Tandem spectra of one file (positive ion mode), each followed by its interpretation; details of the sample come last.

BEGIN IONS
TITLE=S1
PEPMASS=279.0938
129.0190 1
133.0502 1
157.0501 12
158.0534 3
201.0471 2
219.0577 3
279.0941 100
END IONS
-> Best ion formula, uncertain: C18H16OP+. RT 11.1 min.

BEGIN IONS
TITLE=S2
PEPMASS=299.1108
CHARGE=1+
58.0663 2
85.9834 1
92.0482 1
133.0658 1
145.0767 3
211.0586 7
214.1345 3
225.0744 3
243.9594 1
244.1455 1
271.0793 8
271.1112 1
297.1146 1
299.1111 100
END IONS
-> [M+Na]+ of C12H20O7; best candidate, uncertain: Triethyl citrate, CCOC(=O)CC(O)(CC(=O)OCC)C(=O)OCC. Class: Carboxylic acids and derivatives. (p = 0.69). RT 11.1 min.
Peaks: 133.0658 = C9H9O+ loss of C3H11NaO6; 211.0586 = C8H12NaO5+ loss of C4H8O2; 225.0744 = C9H14NaO5+ loss of C3H6O2; 271.0793 = C10H16NaO7+ loss of C2H4; 299.1111 = C12H20NaO7+ precursor
Ranked candidates for C12H20O7 [M+Na]+: 0.69 Triethyl citrate, CCOC(=O)CC(O)(CC(=O)OCC)C(=O)OCC; 0.04 CCOC(=O)C(O)C1CCC(C(O)C(=O)OCC)O1; 0.04 diethyl 3-hydroxy-3-(2-methoxyacetyl)pentanedioate, CCOC(=O)CC(O)(CC(=O)OCC)C(=O)COC; 0.23 none of these

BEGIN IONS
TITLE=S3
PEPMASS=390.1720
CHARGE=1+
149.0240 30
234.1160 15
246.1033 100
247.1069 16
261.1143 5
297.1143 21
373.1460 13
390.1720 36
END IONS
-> Best ion formula, uncertain: C25H20N5+. (p = 0.66). RT 11.3 min.
Peaks: 234.1160 = C16H14N2+•; 246.1033 = C16H12N3+ loss of C9H8N2; 261.1143 = C16H13N4+ loss of C9H7N; 297.1143 = C19H13N4+ loss of C6H7N; 373.1460 = C25H17N4+ loss of NH3; 390.1720 = C25H20N5+ precursor

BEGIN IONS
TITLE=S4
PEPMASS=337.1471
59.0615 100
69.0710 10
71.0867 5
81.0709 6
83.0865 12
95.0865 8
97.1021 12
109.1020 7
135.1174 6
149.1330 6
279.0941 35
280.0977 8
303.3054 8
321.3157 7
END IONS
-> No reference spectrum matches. No confident formula. Small ions: 149.1330 C11H17+, 135.1174 C10H15+, 109.1020 C8H13+, 97.1021 C7H13+. RT 10.8 min.

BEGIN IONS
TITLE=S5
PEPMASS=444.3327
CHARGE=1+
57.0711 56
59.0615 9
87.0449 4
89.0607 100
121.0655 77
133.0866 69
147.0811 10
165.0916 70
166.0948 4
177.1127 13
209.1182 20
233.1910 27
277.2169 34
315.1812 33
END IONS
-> [M+NH4]+ of C24H42O6, probably CC(C)(C)CC(C)(C)c1ccc(OCCOCCOCCOCCOCCO)cc1. Class: Benzene and substituted derivatives. (p = 0.75). RT 11.1 min.
Peaks: 57.0711 = C4H9+; 87.0449 = C4H7O2+; 121.0655 = C8H9O+; 147.0811 = C10H11O+; 165.0916 = C10H13O2+; 209.1182 = C12H17O3+; 233.1910 = C16H25O+; 315.1812 = C16H27O6+ loss of C8H19N
Ranked candidates for C24H42O6 [M+NH4]+: 0.75 CC(C)(C)CC(C)(C)c1ccc(OCCOCCOCCOCCOCCO)cc1; 0.25 none of these

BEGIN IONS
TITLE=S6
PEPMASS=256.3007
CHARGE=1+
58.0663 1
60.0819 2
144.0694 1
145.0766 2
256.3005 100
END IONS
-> The ion is C17H38N+. A better scan would help confirm this. RT 11.0 min.

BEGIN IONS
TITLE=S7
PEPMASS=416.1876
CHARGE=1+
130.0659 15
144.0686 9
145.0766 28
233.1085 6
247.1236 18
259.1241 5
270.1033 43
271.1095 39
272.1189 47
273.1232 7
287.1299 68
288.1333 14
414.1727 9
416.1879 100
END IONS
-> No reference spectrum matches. No confident formula. Small ions: 145.0766 C9H9N2+, 130.0659 C9H8N+. RT 11.2 min.

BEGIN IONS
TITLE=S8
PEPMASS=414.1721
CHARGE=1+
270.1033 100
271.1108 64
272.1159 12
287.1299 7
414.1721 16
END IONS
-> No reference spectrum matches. Ranked ion formulas (unconfirmed): C24H26ClN3Na+ (90% of fragment height). RT 11.2 min.

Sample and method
Species: Homo sapiens
Acquired on: Q Exactive
Material: cultured cells
Data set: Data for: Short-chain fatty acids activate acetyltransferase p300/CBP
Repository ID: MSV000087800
